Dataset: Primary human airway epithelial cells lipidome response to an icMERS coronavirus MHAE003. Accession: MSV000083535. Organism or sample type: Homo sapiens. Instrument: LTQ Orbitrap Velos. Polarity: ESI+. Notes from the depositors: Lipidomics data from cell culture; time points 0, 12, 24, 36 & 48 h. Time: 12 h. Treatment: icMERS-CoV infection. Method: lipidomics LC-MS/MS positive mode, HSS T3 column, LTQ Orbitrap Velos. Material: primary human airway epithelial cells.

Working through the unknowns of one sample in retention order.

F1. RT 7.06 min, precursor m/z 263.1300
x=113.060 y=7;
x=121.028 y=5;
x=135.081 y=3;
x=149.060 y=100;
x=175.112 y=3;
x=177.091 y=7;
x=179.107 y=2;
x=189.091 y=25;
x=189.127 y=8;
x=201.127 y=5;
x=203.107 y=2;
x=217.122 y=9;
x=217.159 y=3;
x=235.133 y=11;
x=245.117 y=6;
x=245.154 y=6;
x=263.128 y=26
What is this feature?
By mass alone: 113.060 C6H9O2+. Ranked ion formulas (unconfirmed): C12H23O4S+ 0.11. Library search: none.

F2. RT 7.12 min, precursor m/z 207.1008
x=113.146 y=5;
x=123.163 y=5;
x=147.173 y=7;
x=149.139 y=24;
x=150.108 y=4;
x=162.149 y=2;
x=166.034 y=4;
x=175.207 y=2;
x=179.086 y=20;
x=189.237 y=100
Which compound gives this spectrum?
Composition C12H15O3+; not identified further. A better scan would help confirm this. Some main peaks are unassigned, so the spectrum may be mixed.

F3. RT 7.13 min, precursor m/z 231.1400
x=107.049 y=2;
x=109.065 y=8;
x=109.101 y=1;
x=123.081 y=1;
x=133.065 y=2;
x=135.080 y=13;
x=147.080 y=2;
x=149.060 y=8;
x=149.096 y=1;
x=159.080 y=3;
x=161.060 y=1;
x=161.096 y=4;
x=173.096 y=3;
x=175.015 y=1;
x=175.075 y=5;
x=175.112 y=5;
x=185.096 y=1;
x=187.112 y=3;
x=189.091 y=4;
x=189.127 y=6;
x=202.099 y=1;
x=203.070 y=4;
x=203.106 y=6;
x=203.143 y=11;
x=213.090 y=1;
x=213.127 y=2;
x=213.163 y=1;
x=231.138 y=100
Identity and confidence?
Likely formula C15H18O2 ([M+H]+, ion C15H19O2+).
Peak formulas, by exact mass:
107.049 = C7H7O+
109.065 = C7H9O+
109.101 = C8H13+
123.081 = C8H11O+
133.065 = C9H9O+ (loss of C6H10O)
135.080 = C9H11O+ (loss of C6H8O)
147.080 = C10H11O+ (loss of C5H8O)
149.060 = C9H9O2+ (loss of C6H10)
149.096 = C10H13O+ (loss of C5H6O)
159.080 = C11H11O+ (loss of C4H8O)
161.060 = C10H9O2+ (loss of C5H10)
161.096 = C11H13O+ (loss of C4H6O)
173.096 = C12H13O+ (loss of C3H6O)
175.075 = C11H11O2+ (loss of C4H8)
175.112 = C12H15O+ (loss of C3H4O)
185.096 = C13H13O+ (loss of C2H6O)
187.112 = C13H15O+ (loss of C2H4O)
189.091 = C12H13O2+ (loss of C3H6)
189.127 = C13H17O+ (loss of C2H2O)
203.106 = C13H15O2+ (loss of C2H4)
203.143 = C14H19O+ (loss of CO)
213.127 = C15H17O+ (loss of H2O)
231.138 = precursor

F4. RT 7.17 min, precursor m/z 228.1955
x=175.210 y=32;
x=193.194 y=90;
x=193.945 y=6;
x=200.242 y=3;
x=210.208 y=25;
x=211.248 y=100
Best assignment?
Tentative composition C13H26NO2+. Some main peaks are unassigned, so the spectrum may be mixed.

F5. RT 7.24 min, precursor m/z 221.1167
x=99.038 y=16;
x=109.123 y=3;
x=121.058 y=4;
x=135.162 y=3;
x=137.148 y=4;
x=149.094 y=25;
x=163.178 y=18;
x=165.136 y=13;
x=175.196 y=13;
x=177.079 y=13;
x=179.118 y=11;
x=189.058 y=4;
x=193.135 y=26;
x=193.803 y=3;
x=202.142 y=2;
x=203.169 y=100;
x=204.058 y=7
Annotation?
Composition C13H17O3+; not identified further. A better scan would help confirm this. Some main peaks are unassigned, so the spectrum may be mixed.

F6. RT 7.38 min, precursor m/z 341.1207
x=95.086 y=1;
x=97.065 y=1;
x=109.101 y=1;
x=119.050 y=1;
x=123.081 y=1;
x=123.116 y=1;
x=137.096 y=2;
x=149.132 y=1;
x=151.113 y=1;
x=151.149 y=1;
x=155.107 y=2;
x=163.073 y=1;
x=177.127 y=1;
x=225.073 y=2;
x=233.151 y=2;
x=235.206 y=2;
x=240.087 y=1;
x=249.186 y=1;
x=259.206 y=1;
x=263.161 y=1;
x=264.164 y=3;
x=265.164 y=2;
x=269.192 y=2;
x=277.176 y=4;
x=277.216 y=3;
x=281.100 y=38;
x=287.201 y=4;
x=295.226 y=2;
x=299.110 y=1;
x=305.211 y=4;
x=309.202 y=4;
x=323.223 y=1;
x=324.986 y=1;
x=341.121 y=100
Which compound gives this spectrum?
[M+Na]+ of C14H22O8; probably Acetyltriethyl citrate, CCOC(=O)CC(CC(=O)OCC)(OC(C)=O)C(=O)OCC or a near isomer.
Possible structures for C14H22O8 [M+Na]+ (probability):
Acetyltriethyl citrate, CCOC(=O)CC(CC(=O)OCC)(OC(C)=O)C(=O)OCC 0.37
something else 0.63
Peak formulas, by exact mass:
137.096 = C9H13O+
155.107 = C9H15O2+
225.073 = C9H14NaO5+
281.100 = C12H18NaO6+ (loss of C2H4O2)
341.121 = precursor

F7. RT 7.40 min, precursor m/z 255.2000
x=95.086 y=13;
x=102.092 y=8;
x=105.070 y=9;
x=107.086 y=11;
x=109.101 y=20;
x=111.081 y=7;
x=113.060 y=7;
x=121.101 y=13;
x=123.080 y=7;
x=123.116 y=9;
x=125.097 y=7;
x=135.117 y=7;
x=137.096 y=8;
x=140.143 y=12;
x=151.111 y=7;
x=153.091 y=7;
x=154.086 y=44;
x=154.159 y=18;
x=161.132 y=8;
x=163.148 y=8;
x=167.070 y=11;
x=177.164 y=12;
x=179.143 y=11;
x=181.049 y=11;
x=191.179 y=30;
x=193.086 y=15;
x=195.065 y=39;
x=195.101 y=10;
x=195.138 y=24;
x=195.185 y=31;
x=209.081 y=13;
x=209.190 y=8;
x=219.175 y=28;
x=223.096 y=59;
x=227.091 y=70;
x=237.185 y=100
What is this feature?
No formula scored well. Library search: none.

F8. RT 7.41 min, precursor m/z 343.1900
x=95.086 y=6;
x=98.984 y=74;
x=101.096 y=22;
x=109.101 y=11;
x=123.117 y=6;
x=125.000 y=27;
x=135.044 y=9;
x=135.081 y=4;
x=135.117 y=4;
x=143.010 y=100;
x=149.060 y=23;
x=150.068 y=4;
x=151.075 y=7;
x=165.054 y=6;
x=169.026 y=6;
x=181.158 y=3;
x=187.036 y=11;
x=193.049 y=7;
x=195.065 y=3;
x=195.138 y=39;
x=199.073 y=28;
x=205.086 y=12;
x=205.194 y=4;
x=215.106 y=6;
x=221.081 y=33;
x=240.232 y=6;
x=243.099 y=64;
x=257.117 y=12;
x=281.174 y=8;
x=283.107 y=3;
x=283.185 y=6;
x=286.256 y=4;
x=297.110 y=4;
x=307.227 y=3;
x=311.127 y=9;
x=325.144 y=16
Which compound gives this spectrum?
Likely formula C14H31O7P ([M+H]+, ion C14H32O7P+).
Possible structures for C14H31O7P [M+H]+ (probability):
bis(2-butoxyethyl) 2-hydroxyethyl phosphate, CCCCOCCOP(=O)(OCCO)OCCOCCCC 0.06
1-butoxyethyl bis(1-ethoxyethyl) phosphate, CCCCOC(C)OP(=O)(OC(C)OCC)OC(C)OCC 0.04
something else 0.90
Peak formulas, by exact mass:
95.086 = C7H11+
98.984 = H4O4P+
101.096 = C6H13O+
109.101 = C8H13+
123.117 = C9H15+
125.000 = C2H6O4P+
135.044 = C8H7O2+
135.117 = C10H15+
143.010 = C2H8O5P+
149.060 = C9H9O2+
151.075 = C9H11O2+
165.054 = C9H9O3+
169.026 = C4H10O5P+
187.036 = C4H12O6P+
195.138 = C12H19O2+
199.073 = C6H16O5P+
243.099 = C8H20O6P+

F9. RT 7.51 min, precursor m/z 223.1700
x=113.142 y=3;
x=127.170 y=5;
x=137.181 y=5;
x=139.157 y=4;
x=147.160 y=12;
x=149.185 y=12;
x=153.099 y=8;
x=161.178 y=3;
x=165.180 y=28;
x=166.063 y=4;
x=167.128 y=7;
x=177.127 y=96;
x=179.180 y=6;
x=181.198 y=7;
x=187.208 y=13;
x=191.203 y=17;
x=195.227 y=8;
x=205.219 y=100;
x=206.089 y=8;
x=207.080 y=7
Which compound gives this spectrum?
Tentative composition C14H23O2+. A better scan would help confirm this. Some main peaks are unassigned, so the spectrum may be mixed.

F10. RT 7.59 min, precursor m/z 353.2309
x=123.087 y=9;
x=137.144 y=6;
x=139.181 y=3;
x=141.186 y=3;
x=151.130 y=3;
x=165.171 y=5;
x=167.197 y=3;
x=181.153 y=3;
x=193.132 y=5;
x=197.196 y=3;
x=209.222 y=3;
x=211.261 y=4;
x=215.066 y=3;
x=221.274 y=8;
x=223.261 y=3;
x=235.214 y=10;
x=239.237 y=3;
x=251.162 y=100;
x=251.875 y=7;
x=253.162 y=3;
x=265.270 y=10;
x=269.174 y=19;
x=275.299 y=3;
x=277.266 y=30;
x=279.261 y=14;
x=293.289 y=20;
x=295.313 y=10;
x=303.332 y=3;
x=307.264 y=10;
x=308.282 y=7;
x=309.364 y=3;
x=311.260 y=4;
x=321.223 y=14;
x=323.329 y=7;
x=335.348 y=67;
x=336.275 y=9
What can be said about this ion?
Tentative composition C20H33O5+. Some main peaks are unassigned, so the spectrum may be mixed.

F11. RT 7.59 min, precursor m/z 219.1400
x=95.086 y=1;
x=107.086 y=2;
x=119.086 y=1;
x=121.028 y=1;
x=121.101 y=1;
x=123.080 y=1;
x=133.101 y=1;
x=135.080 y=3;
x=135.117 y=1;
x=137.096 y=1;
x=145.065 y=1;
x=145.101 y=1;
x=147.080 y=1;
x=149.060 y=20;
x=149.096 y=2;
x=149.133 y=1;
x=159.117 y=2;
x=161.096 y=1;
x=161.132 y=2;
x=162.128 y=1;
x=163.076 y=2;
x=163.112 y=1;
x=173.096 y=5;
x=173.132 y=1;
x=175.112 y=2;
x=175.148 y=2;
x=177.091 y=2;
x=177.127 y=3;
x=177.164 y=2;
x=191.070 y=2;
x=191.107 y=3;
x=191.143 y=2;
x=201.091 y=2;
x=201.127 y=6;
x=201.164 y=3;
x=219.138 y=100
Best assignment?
Likely formula C14H18O2 ([M+H]+, ion C14H19O2+).
Peak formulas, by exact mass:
107.086 = C8H11+
119.086 = C9H11+
121.028 = C7H5O2+ (loss of C7H14)
121.101 = C9H13+ (loss of C5H6O2)
135.080 = C9H11O+ (loss of C5H8O)
135.117 = C10H15+ (loss of C4H4O2)
137.096 = C9H13O+ (loss of C5H6O)
145.065 = C10H9O+ (loss of C4H10O)
145.101 = C11H13+ (loss of C3H6O2)
147.080 = C10H11O+ (loss of C4H8O)
149.060 = C9H9O2+ (loss of C5H10)
149.096 = C10H13O+ (loss of C4H6O)
159.117 = C12H15+ (loss of C2H4O2)
161.096 = C11H13O+ (loss of C3H6O)
161.132 = C12H17+ (loss of C2H2O2)
163.076 = C10H11O2+ (loss of C4H8)
163.112 = C11H15O+ (loss of C3H4O)
173.096 = C12H13O+ (loss of C2H6O)
175.112 = C12H15O+ (loss of C2H4O)
175.148 = C13H19+ (loss of CO2)
177.091 = C11H13O2+ (loss of C3H6)
177.127 = C12H17O+ (loss of C2H2O)
191.107 = C12H15O2+ (loss of C2H4)
191.143 = C13H19O+ (loss of CO)
201.127 = C14H17O+ (loss of H2O)
219.138 = precursor

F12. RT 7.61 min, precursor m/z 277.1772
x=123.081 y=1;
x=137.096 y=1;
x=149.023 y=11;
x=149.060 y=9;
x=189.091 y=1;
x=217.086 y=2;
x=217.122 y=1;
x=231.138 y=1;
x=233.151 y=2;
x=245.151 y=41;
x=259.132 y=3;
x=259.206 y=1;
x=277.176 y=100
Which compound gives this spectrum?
Neutral losses: CH4O to 245.151. Ranked ion formulas (unconfirmed): C15H26NaO3+ 0.11. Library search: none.

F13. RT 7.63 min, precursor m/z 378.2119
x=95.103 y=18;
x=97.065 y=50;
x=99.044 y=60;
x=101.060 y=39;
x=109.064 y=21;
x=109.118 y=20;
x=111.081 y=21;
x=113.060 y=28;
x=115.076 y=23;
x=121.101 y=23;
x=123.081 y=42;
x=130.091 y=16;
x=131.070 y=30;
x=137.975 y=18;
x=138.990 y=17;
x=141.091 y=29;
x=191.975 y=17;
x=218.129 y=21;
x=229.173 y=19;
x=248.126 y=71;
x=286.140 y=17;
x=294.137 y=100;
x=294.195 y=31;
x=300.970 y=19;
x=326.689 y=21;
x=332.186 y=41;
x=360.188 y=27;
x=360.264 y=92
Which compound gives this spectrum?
Tentative composition C17H32NO8+. The call may need more than this one scan.

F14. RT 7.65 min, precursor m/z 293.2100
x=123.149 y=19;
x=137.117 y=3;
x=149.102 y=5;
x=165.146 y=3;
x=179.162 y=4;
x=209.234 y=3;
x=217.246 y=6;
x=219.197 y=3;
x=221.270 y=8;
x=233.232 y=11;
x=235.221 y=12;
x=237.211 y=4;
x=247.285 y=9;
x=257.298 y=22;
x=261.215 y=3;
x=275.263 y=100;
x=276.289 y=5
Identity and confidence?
Composition C18H29O3+; not identified further. A better scan would help confirm this. Some main peaks are unassigned, so the spectrum may be mixed.

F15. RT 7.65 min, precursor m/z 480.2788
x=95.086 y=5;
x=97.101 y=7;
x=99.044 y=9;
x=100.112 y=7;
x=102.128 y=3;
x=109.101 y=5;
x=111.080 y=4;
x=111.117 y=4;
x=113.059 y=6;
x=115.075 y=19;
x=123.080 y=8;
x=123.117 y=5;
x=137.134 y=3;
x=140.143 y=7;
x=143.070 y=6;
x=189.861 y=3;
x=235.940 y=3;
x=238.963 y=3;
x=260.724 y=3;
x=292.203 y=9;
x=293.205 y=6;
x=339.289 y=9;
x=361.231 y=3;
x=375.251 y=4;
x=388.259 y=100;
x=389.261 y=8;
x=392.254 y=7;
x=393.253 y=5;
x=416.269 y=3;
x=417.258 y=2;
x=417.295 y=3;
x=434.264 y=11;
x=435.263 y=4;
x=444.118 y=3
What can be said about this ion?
By mass alone: 140.143 C9H18N+, 109.101 C8H13+, 100.112 C6H14N+, 97.101 C7H13+. No formula scored well. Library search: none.

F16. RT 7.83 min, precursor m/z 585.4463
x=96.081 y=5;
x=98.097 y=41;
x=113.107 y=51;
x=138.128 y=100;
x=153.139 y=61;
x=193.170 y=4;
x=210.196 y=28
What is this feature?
By mass alone: 153.139 C9H17N2+, 138.128 C9H16N+, 113.107 C6H13N2+, 98.097 C6H12N+, 96.081 C6H10N+. No formula scored well. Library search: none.
